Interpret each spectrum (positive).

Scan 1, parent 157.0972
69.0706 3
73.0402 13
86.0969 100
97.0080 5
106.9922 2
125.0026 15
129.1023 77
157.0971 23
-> Ion C7H13N2O2+, likely [M+H]+ of C7H12N2O2; structure open. Eluted at 2.0 min.
Candidates, with the chance of each: 5-isobutylhydantoin, CC(C)CC1NC(=O)NC1=O as [M+H]+ 0.14 | 5-butan-2-ylimidazolidine-2,4-dione, CCC(C)C1NC(=O)NC1=O as [M+H]+ 0.05 | CC(C)CC(NC(N)=O)C(=O)O as [M+H-H2O]+ 0.04 | something else 0.77
Peak formulas, by exact mass: 73.0402 C2H5N2O+ (C5H8O lost) | 86.0969 C5H12N+ (C2HNO2 lost) | 129.1023 C6H13N2O+ (CO lost) | 157.0971 C7H13N2O2+ precursor

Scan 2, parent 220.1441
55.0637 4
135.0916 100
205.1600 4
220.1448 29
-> Ion C12H18N3O+, likely [M+H]+ of C12H17N3O; structure open. Eluted at 2.2 min.
Peak formulas, by exact mass: 135.0916 C8H11N2+ (C4H7NO lost) | 220.1448 C12H18N3O+ precursor

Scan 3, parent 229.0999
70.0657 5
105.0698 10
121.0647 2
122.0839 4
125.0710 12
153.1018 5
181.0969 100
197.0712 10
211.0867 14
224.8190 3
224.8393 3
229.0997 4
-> Ion C10H17N2O2S+, likely [M+H]+ of C10H16N2O2S; structure open. A better scan would help confirm this. Eluted at 2.3 min.
Candidates for C10H16N2O2S [M+H]+, with the chance of each: cyclo(methionylpropyl), CSCCC1NC(=O)C2CCCN2C1=O 0.32 | something else 0.68
Peak formulas, by exact mass: 70.0657 C4H8N+ | 105.0698 C8H9+ | 125.0710 C6H9N2O+ | 153.1018 C8H13N2O+ (C2H4OS lost) | 181.0969 C9H13N2O2+ (CH4S lost) | 229.0997 C10H17N2O2S+ precursor

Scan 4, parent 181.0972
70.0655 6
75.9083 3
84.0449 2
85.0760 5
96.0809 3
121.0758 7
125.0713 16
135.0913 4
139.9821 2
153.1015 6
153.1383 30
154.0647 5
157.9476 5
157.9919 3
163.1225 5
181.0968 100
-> Best ion formula, uncertain: C9H13N2O2+. A better scan would help confirm this. Eluted at 2.2 min.
Peak formulas, by exact mass: 70.0655 C4H8N+ | 84.0449 C4H6NO+ (C5H7NO lost) | 85.0760 C4H9N2+ (C5H4O2 lost) | 96.0809 C6H10N+ (C3H3NO2 lost) | 121.0758 C7H9N2+ (C2H4O2 lost) | 125.0713 C6H9N2O+ (C3H4O lost) | 135.0913 C8H11N2+ (CH2O2 lost) | 153.1015 C8H13N2O+ (CO lost) | 181.0968 C9H13N2O2+ precursor

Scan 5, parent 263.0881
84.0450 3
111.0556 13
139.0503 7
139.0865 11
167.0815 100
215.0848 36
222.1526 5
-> [M+H]+ of C10H18N2O2S2; a weak lead is 3,6-bis(2-methylsulfanylethyl)piperazine-2,5-dione, CSCCC1NC(=O)C(CCSC)NC1=O or something close to it. Class: Carboxylic acids and derivatives. Eluted at 2.4 min.
Candidates for C10H18N2O2S2 [M+H]+, with the chance of each: 3,6-bis(2-methylsulfanylethyl)piperazine-2,5-dione, CSCCC1NC(=O)C(CCSC)NC1=O 0.68 | something else 0.32
Peak formulas, by exact mass: 111.0556 C5H7N2O+ | 139.0503 C6H7N2O2+ | 139.0865 C7H11N2O+ | 167.0815 C8H11N2O2+ (C2H8S2 lost) | 215.0848 C9H15N2O2S+ (CH4S lost)

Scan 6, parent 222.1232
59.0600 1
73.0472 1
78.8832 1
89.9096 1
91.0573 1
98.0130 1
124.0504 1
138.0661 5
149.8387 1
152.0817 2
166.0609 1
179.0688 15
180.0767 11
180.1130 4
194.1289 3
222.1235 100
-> Neutral losses: CO to 194.1289, C2H2O to 180.1130, C3H6 to 180.0767. Tentative formulas, best first: C11H16N3O2+ (score 0.64, explains 74%). If C11H16N3O2+: assigned ions: 194.1289 C10H16N3O+, 180.1130 C9H14N3O+, 180.0767 C8H10N3O2+, 166.0609 C7H8N3O2+, 152.0817 C7H10N3O+, 138.0661 C6H8N3O+, 124.0504 C5H6N3O+, 59.0600 C2H7N2+. Eluted at 2.3 min.

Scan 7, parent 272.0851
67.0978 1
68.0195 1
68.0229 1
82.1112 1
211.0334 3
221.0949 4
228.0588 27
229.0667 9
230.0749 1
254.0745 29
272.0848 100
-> Ion C14H14N3OS+, likely [M+H]+ of C14H13N3OS; structure open. Eluted at 2.4 min.
Peak formulas, by exact mass: 211.0334 C12H7N2S+ (C2H7NO lost) | 221.0949 C14H11N3+• | 228.0588 C12H10N3S+ (C2H4O lost) | 229.0667 C12H11N3S+• | 254.0745 C14H12N3S+ (H2O lost) | 272.0848 C14H14N3OS+ precursor

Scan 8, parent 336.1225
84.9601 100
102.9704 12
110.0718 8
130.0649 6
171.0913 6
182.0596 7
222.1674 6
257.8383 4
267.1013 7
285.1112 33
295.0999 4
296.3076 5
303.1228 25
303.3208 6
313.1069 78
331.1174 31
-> Probably not a sample metabolite as such: calcium adduct ion, CaC14H22N3O4+. Eluted at 2.1 min.

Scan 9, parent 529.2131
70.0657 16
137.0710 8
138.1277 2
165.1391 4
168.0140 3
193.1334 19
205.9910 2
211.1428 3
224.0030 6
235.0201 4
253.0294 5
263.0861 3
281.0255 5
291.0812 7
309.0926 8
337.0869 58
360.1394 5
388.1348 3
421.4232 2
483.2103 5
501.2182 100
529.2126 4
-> Neutral losses: CO to 501.2182. Fragments with one fitting formula: 137.0710 C7H9N2O+, 70.0657 C4H8N+. Commonly read as 70.0657 (proline immonium), though other structures fit. Tentative formulas, best first: C22H33N4O11+ (score 0.12, explains 90%). Eluted at 2.1 min.

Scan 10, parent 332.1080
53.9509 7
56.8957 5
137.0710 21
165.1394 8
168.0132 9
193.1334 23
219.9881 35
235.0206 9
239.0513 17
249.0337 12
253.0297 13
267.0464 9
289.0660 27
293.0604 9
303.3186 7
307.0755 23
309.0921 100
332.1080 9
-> Fragments with one fitting formula: 137.0710 C7H9N2O+. Eluted at 2.3 min.

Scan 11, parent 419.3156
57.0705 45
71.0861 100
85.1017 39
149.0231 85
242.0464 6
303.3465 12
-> Ion C26H43O4+, likely [M+H]+ of C26H42O4; structure open. Class: Benzene and substituted derivatives. Eluted at 2.3 min.
Candidates for C26H42O4 [M+H]+, with the chance of each: Diisononyl phthalate, CC(C)CCCCCCOC(=O)c1ccccc1C(=O)OCCCCCCC(C)C 0.30 | Bis(3,5,5-trimethylhexyl) phthalate, CC(CCOC(=O)c1ccccc1C(=O)OCCC(C)CC(C)(C)C)CC(C)(C)C 0.05 | bis(2,4-dimethylheptyl) benzene-1,2-dicarboxylate, CCCC(C)CC(C)COC(=O)c1ccccc1C(=O)OCC(C)CC(C)CCC 0.03 | something else 0.62
Peak formulas, by exact mass: 57.0705 C4H9+ | 71.0861 C5H11+ | 85.1017 C6H13+ | 149.0231 C8H5O3+

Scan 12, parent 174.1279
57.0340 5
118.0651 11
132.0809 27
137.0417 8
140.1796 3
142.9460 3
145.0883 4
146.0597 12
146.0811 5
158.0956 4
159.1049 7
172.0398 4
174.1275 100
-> Likely 2,2,4-Trimethyl-1,2-dihydroquinoline, CC1=CC(C)(C)Nc2ccccc21 (C12H15N, [M+H]+). A better scan would help confirm this. Eluted at 1.9 min.
Candidates for C12H15N [M+H]+, with the chance of each: 2,2,4-Trimethyl-1,2-dihydroquinoline, CC1=CC(C)(C)Nc2ccccc21 0.75 | something else 0.25
Peak formulas, by exact mass: 118.0651 C8H8N+ (C4H8 lost) | 132.0809 C9H10N+ (C3H6 lost) | 145.0883 C10H11N+• | 158.0956 C11H12N+ (CH4 lost) | 159.1049 C11H13N+• | 174.1275 C12H16N+ precursor

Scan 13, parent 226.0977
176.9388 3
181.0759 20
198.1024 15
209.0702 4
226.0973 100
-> Ion C13H12N3O+, likely [M+H]+ of C13H11N3O; structure open. Eluted at 1.9 min.
Candidates for C13H11N3O [M+H]+, with the chance of each: 5-(5-amino-2-pyridinyl)-1,3-dihydroindol-2-one, Nc1ccc(-c2ccc3c(c2)CC(=O)N3)nc1 0.06 | 6-(3-amino-4-pyridinyl)-1,3-dihydroindol-2-one, Nc1cnccc1-c1ccc2c(c1)NC(=O)C2 0.04 | 6-(2-amino-4-pyridinyl)-1,3-dihydroindol-2-one, Nc1cc(-c2ccc3c(c2)NC(=O)C3)ccn1 0.04 | 3,8-diamino-5H-phenanthridin-6-one, Nc1ccc2c(c1)[nH]c(=O)c1cc(N)ccc12 0.03 | something else 0.83
Peak formulas, by exact mass: 181.0759 C12H9N2+ (CH3NO lost) | 198.1024 C12H12N3+ (CO lost) | 209.0702 C13H9N2O+ (NH3 lost) | 226.0973 C13H12N3O+ precursor

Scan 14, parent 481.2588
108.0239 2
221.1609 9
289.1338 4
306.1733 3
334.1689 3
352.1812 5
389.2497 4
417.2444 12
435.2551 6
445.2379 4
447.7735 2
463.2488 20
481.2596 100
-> Neutral losses: H2O to 463.2488, 2 H2O to 445.2379, CH2O2 to 435.2551, CH2O2 + H2O to 417.2444. Eluted at 2.1 min.

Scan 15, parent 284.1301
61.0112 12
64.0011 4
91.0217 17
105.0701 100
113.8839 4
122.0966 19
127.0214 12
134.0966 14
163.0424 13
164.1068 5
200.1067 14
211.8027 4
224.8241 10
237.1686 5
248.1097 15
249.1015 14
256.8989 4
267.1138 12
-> Ion C14H22NO3S+, likely [M+H]+ of C14H21NO3S; structure open. Eluted at 2.2 min.
Peak formulas, by exact mass: 61.0112 C2H5S+ | 91.0217 C3H7OS+ | 105.0701 C8H9+ | 122.0966 C8H12N+ | 127.0214 C6H7OS+ | 134.0966 C9H12N+ | 163.0424 C6H11O3S+ | 164.1068 C10H14NO+ | 200.1067 C13H14NO+ (CH8O2S lost) | 248.1097 C14H18NOS+ (2 H2O lost)

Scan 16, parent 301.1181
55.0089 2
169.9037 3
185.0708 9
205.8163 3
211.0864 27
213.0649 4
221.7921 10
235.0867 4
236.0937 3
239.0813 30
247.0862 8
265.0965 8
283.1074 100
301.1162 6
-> Tentatively 3,4,5-trihydroxy-1-(9H-pyrido[3,4-b]indol-1-yl)pentan-1-one, O=C(CC(O)C(O)CO)c1nccc2c1[nH]c1ccccc12 (C16H16N2O4, [M+H]+). Class: Harmala alkaloids. Eluted at 2.0 min.
Candidates for C16H16N2O4 [M+H]+, with the chance of each: 3,4,5-trihydroxy-1-(9H-pyrido[3,4-b]indol-1-yl)pentan-1-one, O=C(CC(O)C(O)CO)c1nccc2c1[nH]c1ccccc12 0.64 | 3,4,5-trihydroxy-2-(9H-pyrido[3,4-b]indol-1-yl)pentanal, O=CC(c1nccc2c1[nH]c1ccccc12)C(O)C(O)CO 0.03 | something else 0.33
Peak formulas, by exact mass: 185.0708 C11H9N2O+ | 211.0864 C13H11N2O+ (C3H6O3 lost) | 235.0867 C15H11N2O+ (CH6O3 lost) | 239.0813 C14H11N2O2+ (C2H6O2 lost) | 247.0862 C16H11N2O+ (3 H2O lost) | 265.0965 C16H13N2O2+ (2 H2O lost) | 283.1074 C16H15N2O3+ (H2O lost) | 301.1162 C16H17N2O4+ precursor

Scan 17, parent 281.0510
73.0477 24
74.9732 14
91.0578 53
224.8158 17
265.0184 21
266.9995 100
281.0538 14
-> Likely siloxane background ion. Eluted at 2.3 min.

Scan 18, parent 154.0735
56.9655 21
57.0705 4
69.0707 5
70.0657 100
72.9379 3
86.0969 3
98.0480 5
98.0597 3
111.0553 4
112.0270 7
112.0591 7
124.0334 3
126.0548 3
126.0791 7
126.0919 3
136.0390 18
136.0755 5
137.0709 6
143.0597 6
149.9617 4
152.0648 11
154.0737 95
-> Fragments with one fitting formula: 137.0709 C7H9N2O+. Eluted at 2.1 min.

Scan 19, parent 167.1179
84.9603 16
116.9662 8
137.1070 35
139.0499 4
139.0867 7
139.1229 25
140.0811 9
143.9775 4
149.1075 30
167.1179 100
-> Ion C9H15N2O+, likely [M+H]+ of C9H14N2O; structure open. Eluted at 2.0 min.
Peak formulas, by exact mass: 137.1070 C8H13N2+ (CH2O lost) | 139.0867 C7H11N2O+ (C2H4 lost) | 139.1229 C8H15N2+ (CO lost) | 149.1075 C9H13N2+ (H2O lost) | 167.1179 C9H15N2O+ precursor

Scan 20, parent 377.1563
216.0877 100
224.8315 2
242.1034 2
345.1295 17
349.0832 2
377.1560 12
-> Likely COC(=O)NC(CCc1c(C)nc2n(C)c3nc[nH]c3c(=O)n12)C(=O)OC (C16H20N6O5, [M+H]+). Eluted at 2.3 min.
Candidates for C16H20N6O5 [M+H]+, with the chance of each: COC(=O)NC(CCc1c(C)nc2n(C)c3nc[nH]c3c(=O)n12)C(=O)OC 0.74 | something else 0.26

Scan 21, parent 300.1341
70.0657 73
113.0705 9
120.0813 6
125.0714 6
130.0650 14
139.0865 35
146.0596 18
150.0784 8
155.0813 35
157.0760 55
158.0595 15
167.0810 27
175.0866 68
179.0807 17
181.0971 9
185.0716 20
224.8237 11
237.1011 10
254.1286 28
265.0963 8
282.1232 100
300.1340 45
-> [M+H]+ of C16H17N3O3; a weak lead is O=C1C2CC3(O)c4ccccc4NC3N2C(=O)C2CCCN12 or something close to it. Class: Indoles and derivatives. Eluted at 2.1 min.
Candidates for C16H17N3O3 [M+H]+, with the chance of each: O=C1C2CC3(O)c4ccccc4NC3N2C(=O)C2CCCN12 0.53 | something else 0.47
Peak formulas, by exact mass: 70.0657 C4H8N+ | 113.0705 C5H9N2O+ | 120.0813 C8H10N+ | 125.0714 C6H9N2O+ | 130.0650 C9H8N+ | 139.0865 C7H11N2O+ | 146.0596 C9H8NO+ | 155.0813 C7H11N2O2+ | 157.0760 C10H9N2+ | 158.0595 C10H8NO+ | 167.0810 C8H11N2O2+ | 175.0866 C10H11N2O+ | 179.0807 C9H11N2O2+ | 181.0971 C9H13N2O2+ | 185.0716 C11H9N2O+ | 254.1286 C15H16N3O+ (CH2O2 lost) | 282.1232 C16H16N3O2+ (H2O lost) | 300.1340 C16H18N3O3+ precursor

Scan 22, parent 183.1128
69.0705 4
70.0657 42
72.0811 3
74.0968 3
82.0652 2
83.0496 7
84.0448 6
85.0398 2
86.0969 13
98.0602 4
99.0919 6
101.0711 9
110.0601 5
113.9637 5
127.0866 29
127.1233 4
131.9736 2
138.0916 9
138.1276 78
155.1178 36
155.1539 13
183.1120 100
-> Best ion formula, uncertain: C9H15N2O2+. Possibly formed in the source. Eluted at 2.3 min.
Peak formulas, by exact mass: 69.0705 C5H9+ | 70.0657 C4H8N+ | 72.0811 C4H10N+ | 83.0496 C5H7O+ | 84.0448 C4H6NO+ (C5H9NO lost) | 86.0969 C5H12N+ (C4H3NO2 lost) | 98.0602 C5H8NO+ (C4H7NO lost) | 99.0919 C5H11N2+ (C4H4O2 lost) | 101.0711 C4H9N2O+ (C5H6O lost) | 110.0601 C6H8NO+ (C3H7NO lost) | 127.0866 C6H11N2O+ (C3H4O lost) | 127.1233 C7H15N2+ (C2O2 lost) | 138.0916 C8H12NO+ (CH3NO lost) | 155.1178 C8H15N2O+ (CO lost) | 183.1120 C9H15N2O2+ precursor

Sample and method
Species: Bacillus subtilis
Acquired on: Q Exactive HF
Preparation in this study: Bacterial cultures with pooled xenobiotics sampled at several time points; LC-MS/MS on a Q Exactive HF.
Method: Q Exactive HF
Time: time point 5
Dataset: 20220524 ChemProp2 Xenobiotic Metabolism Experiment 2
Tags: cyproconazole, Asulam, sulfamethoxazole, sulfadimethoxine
